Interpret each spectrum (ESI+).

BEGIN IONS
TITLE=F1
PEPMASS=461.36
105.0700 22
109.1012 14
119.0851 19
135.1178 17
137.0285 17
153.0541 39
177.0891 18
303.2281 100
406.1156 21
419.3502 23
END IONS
Low-mass fragments fit 119.0851 C9H11+, 109.1012 C8H13+, 105.0700 C8H9+. RT 480 s.

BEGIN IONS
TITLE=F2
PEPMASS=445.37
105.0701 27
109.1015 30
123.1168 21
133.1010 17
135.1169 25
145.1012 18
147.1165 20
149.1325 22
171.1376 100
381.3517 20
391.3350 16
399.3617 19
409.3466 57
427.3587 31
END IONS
Low-mass fragments fit 171.1376 C10H19O2+, 149.1325 C11H17+, 147.1165 C11H15+, 145.1012 C11H13+, 135.1169 C10H15+, 133.1010 C10H13+, 123.1168 C9H15+, 109.1015 C8H13+, 105.0701 C8H9+. RT 481 s.

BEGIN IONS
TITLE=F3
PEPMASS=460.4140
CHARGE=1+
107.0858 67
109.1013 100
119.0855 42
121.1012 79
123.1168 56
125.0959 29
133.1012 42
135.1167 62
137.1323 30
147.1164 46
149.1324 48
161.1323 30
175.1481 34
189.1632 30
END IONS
Low-mass fragments fit 161.1323 C12H17+, 149.1324 C11H17+, 147.1164 C11H15+, 137.1323 C10H17+, 135.1167 C10H15+, 133.1012 C10H13+, 125.0959 C8H13O+, 123.1168 C9H15+, 119.0855 C9H11+, 109.1013 C8H13+, 107.0858 C8H11+. RT 491 s.

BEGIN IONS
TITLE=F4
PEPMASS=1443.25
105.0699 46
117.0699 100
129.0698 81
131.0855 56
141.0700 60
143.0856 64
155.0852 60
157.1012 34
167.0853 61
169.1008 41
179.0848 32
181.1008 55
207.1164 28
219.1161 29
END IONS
Low-mass fragments fit 169.1008 C13H13+, 157.1012 C12H13+, 155.0852 C12H11+, 143.0856 C11H11+, 141.0700 C11H9+, 131.0855 C10H11+, 129.0698 C10H9+, 117.0699 C9H9+, 105.0699 C8H9+. RT 476 s.

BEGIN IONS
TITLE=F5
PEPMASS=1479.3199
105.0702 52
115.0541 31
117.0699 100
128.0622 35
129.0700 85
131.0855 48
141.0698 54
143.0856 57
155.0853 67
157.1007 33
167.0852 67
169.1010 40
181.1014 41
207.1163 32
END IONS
Low-mass fragments fit 169.1010 C13H13+, 157.1007 C12H13+, 155.0853 C12H11+, 143.0856 C11H11+, 141.0698 C11H9+, 131.0855 C10H11+, 129.0700 C10H9+, 117.0699 C9H9+, 115.0541 C9H7+, 105.0702 C8H9+. RT 476 s.

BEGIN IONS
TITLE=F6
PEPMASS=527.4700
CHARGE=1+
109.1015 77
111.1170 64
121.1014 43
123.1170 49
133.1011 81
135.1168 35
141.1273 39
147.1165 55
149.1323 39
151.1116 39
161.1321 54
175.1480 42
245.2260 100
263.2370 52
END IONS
Low-mass fragments fit 161.1321 C12H17+, 151.1116 C10H15O+, 149.1323 C11H17+, 147.1165 C11H15+, 141.1273 C9H17O+, 135.1168 C10H15+, 133.1011 C10H13+, 123.1170 C9H15+, 111.1170 C8H15+, 109.1015 C8H13+. RT 494 s.

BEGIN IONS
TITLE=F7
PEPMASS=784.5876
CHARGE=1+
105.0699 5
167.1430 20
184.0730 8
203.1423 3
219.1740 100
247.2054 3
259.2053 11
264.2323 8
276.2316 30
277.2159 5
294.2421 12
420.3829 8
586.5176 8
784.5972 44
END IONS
Low-mass fragments fit 167.1430 C11H19O+, 105.0699 C8H9+. RT 481 s.

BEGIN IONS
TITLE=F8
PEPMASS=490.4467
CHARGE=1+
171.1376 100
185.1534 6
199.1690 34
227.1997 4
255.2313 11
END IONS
No confident match or formula. RT 502 s.

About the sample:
The study covers: Homo sapiens, Felis catus
MS platform: qExactive
Method: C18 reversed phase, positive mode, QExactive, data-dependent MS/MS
Extract: 70% methanol swab extract
Project: Fermentation Festival Samples GNPS
Keywords: Fermentation
Repository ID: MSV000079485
